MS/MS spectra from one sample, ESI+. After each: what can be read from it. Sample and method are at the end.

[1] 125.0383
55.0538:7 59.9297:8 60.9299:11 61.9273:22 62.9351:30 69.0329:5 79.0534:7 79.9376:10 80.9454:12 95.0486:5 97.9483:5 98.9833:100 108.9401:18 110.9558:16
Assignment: No annotation. RT = 779 s

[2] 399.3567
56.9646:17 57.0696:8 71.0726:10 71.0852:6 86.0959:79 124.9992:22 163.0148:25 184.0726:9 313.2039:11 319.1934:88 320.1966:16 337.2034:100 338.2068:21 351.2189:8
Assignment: The ion is C23H47N2O3+. A better scan would help confirm this. Some main peaks are unassigned, so the spectrum may be mixed. RT = 775 s

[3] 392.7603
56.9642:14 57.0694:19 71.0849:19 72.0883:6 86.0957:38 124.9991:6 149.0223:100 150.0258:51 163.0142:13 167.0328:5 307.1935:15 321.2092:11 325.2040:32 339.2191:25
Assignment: Small ions: 86.0957 C5H12N+, 71.0849 C5H11+, 57.0694 C4H9+. RT = 795 s

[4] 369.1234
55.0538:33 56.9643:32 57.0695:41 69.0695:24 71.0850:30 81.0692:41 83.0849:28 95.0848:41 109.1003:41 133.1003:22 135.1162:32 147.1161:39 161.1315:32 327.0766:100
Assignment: Precursor loses C3H6 to 327.0766. Ranked ion formulas (unconfirmed): C21H22O4P+, score 0.75; C22H22ClO3+, score 0.09. If right, neutral C21H21O4P, [M+H]+. If C21H22O4P+: main product ions: 327.0766 C18H16O4P+, 161.1315 C12H17+, 147.1161 C11H15+, 135.1162 C10H15+, 133.1003 C10H13+, 109.1003 C8H13+, 95.0848 C7H11+, 83.0849 C6H11+, 81.0692 C6H9+, 71.0850 C5H11+, 69.0695 C5H9+, 57.0695 C4H9+, 55.0538 C4H7+. RT = 777 s

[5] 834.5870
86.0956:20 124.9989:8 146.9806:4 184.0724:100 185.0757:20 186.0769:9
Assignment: Probably PC 40:7, C48H82NO8P, as [M+H]+. What was isolated is the M+2 isotope of that ion. RT = 780 s

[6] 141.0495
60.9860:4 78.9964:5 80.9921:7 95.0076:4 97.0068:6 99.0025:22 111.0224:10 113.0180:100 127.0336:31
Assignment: Precursor loses C2H4 to 113.0180, C3H6 to 99.0025. RT = 777 s

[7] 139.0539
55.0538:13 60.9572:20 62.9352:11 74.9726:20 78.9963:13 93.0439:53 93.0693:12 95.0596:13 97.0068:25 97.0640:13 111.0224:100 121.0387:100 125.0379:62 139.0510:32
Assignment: Precursor loses C2H4 to 111.0224, C3H6 to 97.0068. RT = 783 s

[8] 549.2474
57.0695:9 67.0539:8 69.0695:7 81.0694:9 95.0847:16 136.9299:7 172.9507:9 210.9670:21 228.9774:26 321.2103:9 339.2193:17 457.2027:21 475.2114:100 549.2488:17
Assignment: Small ions: 95.0847 C7H11+, 81.0694 C6H9+, 69.0695 C5H9+, 67.0539 C5H7+, 57.0695 C4H9+. RT = 781 s

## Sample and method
Mass spectrometer: Orbitrap Fusion Lumos
Study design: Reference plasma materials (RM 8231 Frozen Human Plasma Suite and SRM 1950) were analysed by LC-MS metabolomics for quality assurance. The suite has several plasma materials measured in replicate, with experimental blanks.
Run type: blank
Method: C18 HSS T3, positive mode
Study: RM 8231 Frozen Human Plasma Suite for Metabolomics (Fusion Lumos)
